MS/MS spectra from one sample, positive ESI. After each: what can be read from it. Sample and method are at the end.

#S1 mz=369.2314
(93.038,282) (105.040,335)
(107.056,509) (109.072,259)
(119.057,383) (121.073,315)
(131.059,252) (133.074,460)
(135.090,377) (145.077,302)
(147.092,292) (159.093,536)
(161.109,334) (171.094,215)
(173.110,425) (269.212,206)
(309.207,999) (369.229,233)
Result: Unknown. Observed at 362 s.

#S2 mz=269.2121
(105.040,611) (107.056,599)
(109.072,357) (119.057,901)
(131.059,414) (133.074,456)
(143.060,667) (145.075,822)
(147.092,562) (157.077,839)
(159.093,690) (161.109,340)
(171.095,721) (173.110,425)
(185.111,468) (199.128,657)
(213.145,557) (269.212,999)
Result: Unknown. Observed at 351 s.

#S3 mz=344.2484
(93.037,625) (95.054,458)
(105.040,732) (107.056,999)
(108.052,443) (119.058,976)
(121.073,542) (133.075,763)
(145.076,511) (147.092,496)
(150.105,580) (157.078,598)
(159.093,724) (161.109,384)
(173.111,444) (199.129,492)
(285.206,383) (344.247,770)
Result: Not annotated. Observed at 353 s.

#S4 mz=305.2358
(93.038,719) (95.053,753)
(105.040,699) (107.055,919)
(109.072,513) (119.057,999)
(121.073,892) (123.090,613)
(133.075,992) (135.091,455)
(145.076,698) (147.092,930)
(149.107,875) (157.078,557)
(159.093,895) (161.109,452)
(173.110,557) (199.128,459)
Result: No confident match or formula. Observed at 362 s.

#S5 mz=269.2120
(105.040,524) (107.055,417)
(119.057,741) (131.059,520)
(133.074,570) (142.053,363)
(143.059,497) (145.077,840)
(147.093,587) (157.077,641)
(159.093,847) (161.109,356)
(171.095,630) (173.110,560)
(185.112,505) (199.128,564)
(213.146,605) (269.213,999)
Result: Unknown. Observed at 350 s.

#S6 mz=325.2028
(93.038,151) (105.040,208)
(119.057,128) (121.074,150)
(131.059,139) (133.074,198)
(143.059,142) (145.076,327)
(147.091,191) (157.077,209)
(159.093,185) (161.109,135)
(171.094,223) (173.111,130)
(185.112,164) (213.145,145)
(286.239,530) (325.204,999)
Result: No confident match or formula. Observed at 346 s.

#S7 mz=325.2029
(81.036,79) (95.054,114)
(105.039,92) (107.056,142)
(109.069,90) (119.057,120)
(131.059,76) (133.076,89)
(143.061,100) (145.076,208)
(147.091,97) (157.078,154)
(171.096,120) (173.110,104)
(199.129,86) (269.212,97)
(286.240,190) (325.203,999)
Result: Fragments with one fitting formula: 143.061 C9H7N2+, 133.076 C8H9N2+. Observed at 347 s.

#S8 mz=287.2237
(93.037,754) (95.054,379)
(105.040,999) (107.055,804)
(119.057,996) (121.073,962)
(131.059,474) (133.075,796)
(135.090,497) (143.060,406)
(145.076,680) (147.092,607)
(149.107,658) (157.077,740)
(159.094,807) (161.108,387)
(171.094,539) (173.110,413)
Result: Fragments with one fitting formula: 149.107 C9H13N2+, 143.060 C9H7N2+. Observed at 355 s.

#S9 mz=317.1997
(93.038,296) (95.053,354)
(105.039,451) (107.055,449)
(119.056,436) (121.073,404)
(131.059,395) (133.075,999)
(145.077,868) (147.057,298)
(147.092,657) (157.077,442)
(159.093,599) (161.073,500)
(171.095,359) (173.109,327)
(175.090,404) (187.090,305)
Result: Fragments with one fitting formula: 157.077 C10H9N2+. Observed at 369 s.

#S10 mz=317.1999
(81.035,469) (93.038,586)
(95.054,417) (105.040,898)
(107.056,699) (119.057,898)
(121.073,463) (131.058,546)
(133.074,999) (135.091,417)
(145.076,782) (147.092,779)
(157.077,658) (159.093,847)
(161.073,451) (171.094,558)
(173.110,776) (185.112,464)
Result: Unassigned. Observed at 361 s.

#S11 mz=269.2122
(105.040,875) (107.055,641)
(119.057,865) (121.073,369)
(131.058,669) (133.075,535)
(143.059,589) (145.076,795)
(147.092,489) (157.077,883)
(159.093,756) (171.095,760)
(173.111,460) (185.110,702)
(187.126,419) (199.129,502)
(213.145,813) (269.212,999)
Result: Unassigned. Observed at 366 s.

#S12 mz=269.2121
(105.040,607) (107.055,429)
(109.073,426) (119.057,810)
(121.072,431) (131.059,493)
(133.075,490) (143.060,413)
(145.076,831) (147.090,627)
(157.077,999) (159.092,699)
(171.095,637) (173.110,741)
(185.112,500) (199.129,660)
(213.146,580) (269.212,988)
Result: No annotation. Observed at 355 s.

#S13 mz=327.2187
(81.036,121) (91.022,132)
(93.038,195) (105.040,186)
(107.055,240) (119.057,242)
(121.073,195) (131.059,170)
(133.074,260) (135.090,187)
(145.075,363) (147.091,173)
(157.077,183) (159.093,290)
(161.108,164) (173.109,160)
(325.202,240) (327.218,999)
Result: Not annotated. Observed at 354 s.

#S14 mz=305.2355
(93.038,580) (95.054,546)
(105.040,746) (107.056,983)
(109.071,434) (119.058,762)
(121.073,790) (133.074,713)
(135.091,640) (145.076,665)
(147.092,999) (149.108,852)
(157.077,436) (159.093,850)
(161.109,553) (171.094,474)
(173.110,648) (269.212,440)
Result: Unassigned. Observed at 360 s.

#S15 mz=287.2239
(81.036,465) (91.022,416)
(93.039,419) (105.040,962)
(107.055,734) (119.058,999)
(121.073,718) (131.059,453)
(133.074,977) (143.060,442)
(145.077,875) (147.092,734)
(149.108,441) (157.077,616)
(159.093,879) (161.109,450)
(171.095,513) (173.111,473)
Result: Fragments with one fitting formula: 149.108 C9H13N2+, 143.060 C9H7N2+. Observed at 348 s.

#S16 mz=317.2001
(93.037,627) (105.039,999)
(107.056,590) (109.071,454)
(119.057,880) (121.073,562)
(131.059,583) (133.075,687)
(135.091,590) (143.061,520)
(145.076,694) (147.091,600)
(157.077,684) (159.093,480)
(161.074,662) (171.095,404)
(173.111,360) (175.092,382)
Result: No annotation. Observed at 357 s.

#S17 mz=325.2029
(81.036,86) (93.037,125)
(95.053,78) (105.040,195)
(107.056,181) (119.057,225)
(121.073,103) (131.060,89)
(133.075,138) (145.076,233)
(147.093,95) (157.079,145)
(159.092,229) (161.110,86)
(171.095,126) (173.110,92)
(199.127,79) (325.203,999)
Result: Not annotated. Observed at 352 s.

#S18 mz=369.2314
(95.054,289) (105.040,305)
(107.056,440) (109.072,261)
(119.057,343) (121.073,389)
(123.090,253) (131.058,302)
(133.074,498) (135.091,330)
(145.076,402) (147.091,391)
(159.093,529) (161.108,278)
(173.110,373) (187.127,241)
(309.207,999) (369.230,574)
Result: Fragments with one fitting formula: 161.108 C10H13N2+. Observed at 364 s.

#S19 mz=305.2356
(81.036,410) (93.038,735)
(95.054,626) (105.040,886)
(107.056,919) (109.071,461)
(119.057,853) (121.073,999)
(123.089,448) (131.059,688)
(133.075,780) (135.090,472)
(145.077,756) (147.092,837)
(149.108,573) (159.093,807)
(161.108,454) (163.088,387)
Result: Unassigned. Observed at 369 s.

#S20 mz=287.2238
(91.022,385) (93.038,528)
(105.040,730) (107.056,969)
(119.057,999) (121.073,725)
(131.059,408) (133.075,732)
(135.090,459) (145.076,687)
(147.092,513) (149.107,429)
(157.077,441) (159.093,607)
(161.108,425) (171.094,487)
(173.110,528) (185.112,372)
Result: Fragments with one fitting formula: 149.107 C9H13N2+. Observed at 349 s.

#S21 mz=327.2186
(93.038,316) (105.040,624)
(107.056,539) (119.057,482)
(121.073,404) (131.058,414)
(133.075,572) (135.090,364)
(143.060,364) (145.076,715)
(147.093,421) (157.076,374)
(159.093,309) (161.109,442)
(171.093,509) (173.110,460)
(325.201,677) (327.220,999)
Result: Fragments with one fitting formula: 157.076 C10H9N2+. Observed at 356 s.

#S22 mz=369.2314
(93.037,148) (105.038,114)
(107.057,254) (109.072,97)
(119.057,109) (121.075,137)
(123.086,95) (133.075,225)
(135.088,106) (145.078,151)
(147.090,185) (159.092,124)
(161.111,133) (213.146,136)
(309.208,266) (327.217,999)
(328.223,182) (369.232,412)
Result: Fragments with one fitting formula: 133.075 C8H9N2+. Observed at 368 s.

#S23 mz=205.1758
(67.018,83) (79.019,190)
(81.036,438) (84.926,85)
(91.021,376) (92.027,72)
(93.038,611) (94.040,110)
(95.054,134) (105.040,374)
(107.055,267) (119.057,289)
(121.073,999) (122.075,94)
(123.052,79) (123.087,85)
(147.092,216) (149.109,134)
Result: No annotation. Observed at 350 s.

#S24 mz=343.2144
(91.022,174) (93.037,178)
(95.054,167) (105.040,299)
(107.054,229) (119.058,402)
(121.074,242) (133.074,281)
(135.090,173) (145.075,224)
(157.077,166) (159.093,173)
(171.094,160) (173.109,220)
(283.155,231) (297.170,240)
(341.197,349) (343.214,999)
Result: Unknown. Observed at 346 s.

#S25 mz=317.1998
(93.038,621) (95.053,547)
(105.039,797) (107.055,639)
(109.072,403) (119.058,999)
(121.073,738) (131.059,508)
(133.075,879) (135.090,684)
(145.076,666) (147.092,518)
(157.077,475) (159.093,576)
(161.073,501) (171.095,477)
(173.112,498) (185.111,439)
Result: Not annotated. Observed at 359 s.

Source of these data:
Organism: Sarcophyton trocheliophorum
Mass spectrometer: maXis
Material: soft coral crude extract
Latitude and longitude as deposited: 7.31 N, 134.52 E
Extract: dichloromethane-methanol (1:1)
Method: C18 reverse phase, ESI positive, maXis
Setting: KB Channel
Study: Sarcophyton coral samples from Palau
Keywords: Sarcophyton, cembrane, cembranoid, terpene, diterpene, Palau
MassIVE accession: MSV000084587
